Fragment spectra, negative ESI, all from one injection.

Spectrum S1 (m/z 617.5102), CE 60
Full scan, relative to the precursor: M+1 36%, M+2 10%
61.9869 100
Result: Reads as inorganic or metal-containing ion. Retention time: 771 s.

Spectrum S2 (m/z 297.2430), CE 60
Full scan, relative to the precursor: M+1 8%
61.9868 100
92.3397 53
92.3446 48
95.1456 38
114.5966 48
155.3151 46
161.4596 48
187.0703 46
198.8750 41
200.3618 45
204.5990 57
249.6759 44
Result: Best ion formula, uncertain: C18H33O3-. This scan alone may not settle the call. Some main peaks are unassigned, so the spectrum may be mixed. Retention time: 770 s.

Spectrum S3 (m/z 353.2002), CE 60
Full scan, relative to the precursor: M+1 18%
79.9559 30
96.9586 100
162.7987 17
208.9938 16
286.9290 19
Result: Best ion formula, uncertain: C16H33O6S-. Retention time: 769 s.

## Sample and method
Organism: Rattus norvegicus
Instrument: Thermo Q Exactive Orbitrap
Preparation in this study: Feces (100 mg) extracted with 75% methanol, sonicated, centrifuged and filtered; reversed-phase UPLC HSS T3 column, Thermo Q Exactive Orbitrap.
Material: feces
Time: 2 weeks
Health: CCl4-induced liver fibrosis
Dose: 100 mg/kg body weight
This injection: treatment: 40% CCl4 + corn oil(Two times each week)
Project: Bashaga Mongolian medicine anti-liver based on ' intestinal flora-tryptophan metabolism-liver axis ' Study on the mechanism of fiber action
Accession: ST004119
